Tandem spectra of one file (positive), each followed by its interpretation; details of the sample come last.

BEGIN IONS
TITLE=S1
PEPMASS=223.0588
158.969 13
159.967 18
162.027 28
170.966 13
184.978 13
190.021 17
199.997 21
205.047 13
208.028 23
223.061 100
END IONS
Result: Losses from the precursor: H2O to 205.047. Elutes at 153 s.

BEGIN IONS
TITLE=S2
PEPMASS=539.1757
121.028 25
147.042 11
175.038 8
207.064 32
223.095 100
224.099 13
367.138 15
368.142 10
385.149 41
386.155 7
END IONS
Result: C25H31O13+; most likely C25H30O13 as [M+H]+. No structure assigned. Elutes at 166 s.
Annotated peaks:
  121.028: C7H5O2+
  147.042: C9H7O2+
  175.038: C10H7O3+
  207.064: C11H11O4+
  223.095: C12H15O4+
  367.138: C18H23O8+ (C7H8O5 lost)
  385.149: C18H25O9+ (C7H6O4 lost)

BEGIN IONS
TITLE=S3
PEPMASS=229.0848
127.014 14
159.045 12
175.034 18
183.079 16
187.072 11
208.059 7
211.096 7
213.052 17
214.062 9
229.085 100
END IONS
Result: Ion formula probably C14H13O3+. Elutes at 164 s.

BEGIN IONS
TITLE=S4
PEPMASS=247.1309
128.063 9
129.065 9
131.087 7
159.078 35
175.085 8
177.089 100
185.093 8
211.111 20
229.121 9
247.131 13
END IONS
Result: Ion formula probably C15H19O3+. Elutes at 169 s.
Annotated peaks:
  159.078: C11H11O+ (C4H8O2 lost)
  177.089: C11H13O2+ (C4H6O lost)
  185.093: C13H13O+ (C2H6O2 lost)
  211.111: C15H15O+ (2 H2O lost)
  229.121: C15H17O2+ (H2O lost)
  247.131: precursor

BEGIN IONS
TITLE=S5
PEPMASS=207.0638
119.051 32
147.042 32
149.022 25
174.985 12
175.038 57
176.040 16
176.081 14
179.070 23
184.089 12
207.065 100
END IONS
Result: Ion formula probably C11H11O4+. Elutes at 165 s.
Annotated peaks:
  147.042: C9H7O2+ (C2H4O2 lost)
  149.022: C8H5O3+ (C3H6O lost)
  175.038: C10H7O3+ (CH4O lost)
  179.070: C10H11O3+ (CO lost)
  207.065: precursor

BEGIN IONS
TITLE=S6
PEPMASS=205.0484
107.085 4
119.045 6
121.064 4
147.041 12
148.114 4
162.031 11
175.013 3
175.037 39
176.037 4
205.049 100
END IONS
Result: Composition C11H9O4+; not identified further. A better scan would help confirm this. Elutes at 144 s.
Possible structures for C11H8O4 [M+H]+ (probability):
  7-methoxy-2-oxo-2H-chromene-8-carbaldehyde, COc1ccc2ccc(=O)oc2c1C=O 0.10
  something else 0.90
Annotated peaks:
  121.064: C8H9O+ (C3O3 lost)
  175.037: C10H7O3+ (CH2O lost)
  205.049: precursor

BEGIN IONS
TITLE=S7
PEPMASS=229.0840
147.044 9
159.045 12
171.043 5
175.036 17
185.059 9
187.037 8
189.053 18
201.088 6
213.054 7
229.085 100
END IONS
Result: Ion formula probably C14H13O3+. Class: Coumarins and derivatives. Elutes at 178 s.
Possible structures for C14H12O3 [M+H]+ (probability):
  angenomalin, C=C(C)C1Cc2c(ccc3ccc(=O)oc23)O1 0.15
  2-prop-1-en-2-yl-2,3-dihydrofuro[2,3-g]chromen-6-one, C=C(C)C1Cc2cc3oc(=O)ccc3cc2O1 0.06
  something else 0.79
Annotated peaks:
  171.043: C11H7O2+ (C3H6O lost)
  175.036: C10H7O3+ (C4H6 lost)
  185.059: C12H9O2+ (C2H4O lost)
  187.037: C11H7O3+ (C3H6 lost)
  189.053: C11H9O3+ (C3H4 lost)
  201.088: C13H13O2+ (CO lost)
  213.054: C13H9O3+ (CH4 lost)
  229.085: precursor

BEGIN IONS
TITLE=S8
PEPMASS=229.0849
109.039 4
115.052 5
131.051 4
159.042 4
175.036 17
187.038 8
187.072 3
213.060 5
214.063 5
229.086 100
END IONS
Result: Losses from the precursor: C2H2O to 187.072, C3H6 to 187.038. Elutes at 143 s.

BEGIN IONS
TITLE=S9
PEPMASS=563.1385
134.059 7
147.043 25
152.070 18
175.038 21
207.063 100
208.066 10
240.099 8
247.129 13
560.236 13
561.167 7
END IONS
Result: Ion formula probably C26H27O14+. Elutes at 153 s.
Annotated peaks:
  147.043: C9H7O2+
  175.038: C10H7O3+
  207.063: C11H11O4+
  247.129: C15H19O3+

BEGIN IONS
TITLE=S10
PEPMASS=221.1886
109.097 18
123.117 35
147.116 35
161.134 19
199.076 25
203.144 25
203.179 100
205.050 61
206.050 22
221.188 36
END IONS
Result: Composition C15H25O+; not identified further. Elutes at 145 s.

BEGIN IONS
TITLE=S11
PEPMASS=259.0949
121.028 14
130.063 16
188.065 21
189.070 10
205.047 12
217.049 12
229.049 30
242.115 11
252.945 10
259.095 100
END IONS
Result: Composition C15H15O4+; not identified further. A better scan would help confirm this. Elutes at 151 s.

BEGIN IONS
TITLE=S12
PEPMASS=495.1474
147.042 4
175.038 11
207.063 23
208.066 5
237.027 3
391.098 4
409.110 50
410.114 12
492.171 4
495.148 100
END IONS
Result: [M+Na]+ of C21H28O12; probably COc1cc(C=CC(=O)OCC2OC(OC(C)(C)C(=O)O)C(O)C(O)C2O)cc(OC)c1O or a near isomer. Class: Cinnamic acids and derivatives. Elutes at 167 s.
Possible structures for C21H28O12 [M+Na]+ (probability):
  COc1cc(C=CC(=O)OCC2OC(OC(C)(C)C(=O)O)C(O)C(O)C2O)cc(OC)c1O 0.71
  something else 0.29
Annotated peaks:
  175.038: C10H7O3+
  207.063: C11H11O4+
  495.148: precursor

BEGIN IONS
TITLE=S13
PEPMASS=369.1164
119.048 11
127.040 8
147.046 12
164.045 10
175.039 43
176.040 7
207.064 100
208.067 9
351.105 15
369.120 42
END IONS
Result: C17H21O9+; most likely C17H20O9 as [M+H]+. No structure assigned. Elutes at 170 s.
Annotated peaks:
  119.048: C8H7O+
  207.064: C11H11O4+ (C6H10O5 lost)
  351.105: C17H19O8+ (H2O lost)

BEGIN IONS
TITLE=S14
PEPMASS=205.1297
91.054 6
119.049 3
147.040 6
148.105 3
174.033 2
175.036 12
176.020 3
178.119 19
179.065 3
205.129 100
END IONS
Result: Ion formula probably C10H18N2NaO+. Elutes at 174 s.

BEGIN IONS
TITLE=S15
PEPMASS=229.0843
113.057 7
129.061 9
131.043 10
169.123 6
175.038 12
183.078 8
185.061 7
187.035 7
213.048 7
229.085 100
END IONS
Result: Ion formula probably C14H13O3+. Elutes at 165 s.

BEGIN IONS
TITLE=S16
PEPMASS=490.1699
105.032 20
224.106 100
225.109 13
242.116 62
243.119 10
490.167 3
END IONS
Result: Ion formula probably C24H28NO10+. Elutes at 179 s.
Annotated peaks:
  105.032: C7H5O+
  224.106: C15H14NO+
  242.116: C15H16NO2+
  490.167: precursor

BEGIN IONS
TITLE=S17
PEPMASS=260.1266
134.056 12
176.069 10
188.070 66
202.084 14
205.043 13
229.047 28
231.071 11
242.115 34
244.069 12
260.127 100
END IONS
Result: Ion formula probably C15H18NO3+. Elutes at 140 s.

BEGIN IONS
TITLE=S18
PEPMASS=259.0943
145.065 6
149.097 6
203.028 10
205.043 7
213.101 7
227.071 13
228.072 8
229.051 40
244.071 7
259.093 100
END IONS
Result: Composition C15H15O4+; not identified further. A better scan would help confirm this. Elutes at 154 s.

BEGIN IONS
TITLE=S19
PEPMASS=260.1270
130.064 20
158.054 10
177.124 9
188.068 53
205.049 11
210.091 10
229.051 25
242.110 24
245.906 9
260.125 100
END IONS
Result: C15H18NO3+; most likely C15H17NO3 as [M+H]+. No structure assigned. Elutes at 153 s.

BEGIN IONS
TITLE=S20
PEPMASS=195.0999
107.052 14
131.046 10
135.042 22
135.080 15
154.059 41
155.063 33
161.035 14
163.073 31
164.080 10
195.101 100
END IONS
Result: Ion formula probably C11H15O3+. Elutes at 172 s.

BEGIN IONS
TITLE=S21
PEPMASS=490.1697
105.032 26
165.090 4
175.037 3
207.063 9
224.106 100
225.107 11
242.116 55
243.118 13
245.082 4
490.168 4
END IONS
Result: Ion formula probably C24H28NO10+. Elutes at 180 s.
Annotated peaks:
  105.032: C7H5O+
  165.090: C10H13O2+
  207.063: C11H11O4+
  224.106: C15H14NO+
  242.116: C15H16NO2+
  490.168: precursor

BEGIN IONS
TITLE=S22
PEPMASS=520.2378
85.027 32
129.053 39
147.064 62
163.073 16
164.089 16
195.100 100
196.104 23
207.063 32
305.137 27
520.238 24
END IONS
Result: Tentatively C=CCc1cc(OC)c(OC2OC(COC3OC(C)C(O)C(O)C3O)C(O)C(O)C2O)c(OC)c1 or a related isomer (C23H34O12, [M+NH4]+). Elutes at 170 s.
Possible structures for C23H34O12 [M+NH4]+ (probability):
  C=CCc1cc(OC)c(OC2OC(COC3OC(C)C(O)C(O)C3O)C(O)C(O)C2O)c(OC)c1 0.37
  something else 0.63
Annotated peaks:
  85.027: C4H5O2+
  129.053: C6H9O3+
  147.064: C6H11O4+
  163.073: C10H11O2+
  164.089: C6H14NO4+
  195.100: C11H15O3+
  207.063: C11H11O4+
  520.238: precursor

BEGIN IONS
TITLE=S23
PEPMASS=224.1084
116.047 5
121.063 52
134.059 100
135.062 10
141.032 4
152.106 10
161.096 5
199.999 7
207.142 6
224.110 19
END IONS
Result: C12H18NOS+; most likely C12H17NOS as [M+H]+. No structure assigned. A better scan would help confirm this. Elutes at 159 s.
Annotated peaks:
  116.047: C8H6N+ (C4H12OS lost)
  121.063: C8H9O+ (C4H9NS lost)
  134.059: C8H8NO+ (C4H10S lost)
  152.106: C9H14NO+ (C3H4S lost)
  224.110: precursor

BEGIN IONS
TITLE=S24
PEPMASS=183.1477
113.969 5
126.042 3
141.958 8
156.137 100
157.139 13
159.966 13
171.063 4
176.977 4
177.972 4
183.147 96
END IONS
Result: C10H19N2O+; most likely C10H18N2O as [M+H]+. No structure assigned. A better scan would help confirm this. Elutes at 175 s.
Annotated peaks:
  156.137: C9H18NO+ (HCN lost)
  183.147: precursor

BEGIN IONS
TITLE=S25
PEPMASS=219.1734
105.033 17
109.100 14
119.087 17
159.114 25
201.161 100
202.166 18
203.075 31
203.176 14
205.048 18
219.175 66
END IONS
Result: Losses from the precursor: H2O to 201.161. Elutes at 142 s.

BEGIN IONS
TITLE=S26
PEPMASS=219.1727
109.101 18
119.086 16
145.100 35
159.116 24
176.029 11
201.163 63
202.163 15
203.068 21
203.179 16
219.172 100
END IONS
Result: Ion formula probably C15H23O+. Elutes at 141 s.
Annotated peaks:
  109.101: C8H13+ (C7H10O lost)
  119.086: C9H11+ (C6H12O lost)
  145.100: C11H13+ (C4H10O lost)
  159.116: C12H15+ (C3H8O lost)
  201.163: C15H21+ (H2O lost)
  219.172: precursor

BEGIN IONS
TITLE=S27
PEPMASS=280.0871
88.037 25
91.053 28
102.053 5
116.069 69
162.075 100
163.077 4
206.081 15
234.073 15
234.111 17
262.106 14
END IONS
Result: Low-mass fragments fit 116.069 C5H10NO2+, 102.053 C4H8NO2+, 88.037 C3H6NO2+. Elutes at 172 s.

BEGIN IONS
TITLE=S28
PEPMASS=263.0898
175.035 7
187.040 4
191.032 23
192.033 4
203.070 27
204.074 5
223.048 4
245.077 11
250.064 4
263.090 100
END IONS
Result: Tentatively Khellactone, CC1(C)Oc2ccc3ccc(=O)oc3c2C(O)C1O (C14H14O5, [M+H]+). A better scan would help confirm this. Elutes at 164 s.
Possible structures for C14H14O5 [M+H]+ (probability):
  Khellactone, CC1(C)Oc2ccc3ccc(=O)oc3c2C(O)C1O 0.54
  Smyrindiol, CC(C)(O)C1Oc2cc3oc(=O)ccc3cc2C1O 0.05
  something else 0.41
Annotated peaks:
  191.032: C10H7O4+ (C4H8O lost)
  203.070: C12H11O3+ (C2H4O2 lost)
  245.077: C14H13O4+ (H2O lost)
  263.090: precursor

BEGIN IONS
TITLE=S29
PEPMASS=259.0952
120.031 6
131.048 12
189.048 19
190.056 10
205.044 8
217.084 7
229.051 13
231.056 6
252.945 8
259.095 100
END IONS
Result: Composition C15H15O4+; not identified further. A better scan would help confirm this. Elutes at 177 s.

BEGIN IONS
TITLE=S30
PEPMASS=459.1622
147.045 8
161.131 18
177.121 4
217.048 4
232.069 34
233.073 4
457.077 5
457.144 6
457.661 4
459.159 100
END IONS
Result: Low-mass fragments fit 161.131 C12H17+. Elutes at 177 s.

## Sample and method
Sample origin: Citrus sinensis
Mass spectrometer: maXis 4G
Preparation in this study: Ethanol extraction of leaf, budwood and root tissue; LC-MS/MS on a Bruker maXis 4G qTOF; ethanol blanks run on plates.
Material: Budwood
Genotype: rootstock Cleopatra Mandarin
Disease rating: 3.5
Extract: ethanol
Strain: Temple scion
Setting: orchard grove
Study: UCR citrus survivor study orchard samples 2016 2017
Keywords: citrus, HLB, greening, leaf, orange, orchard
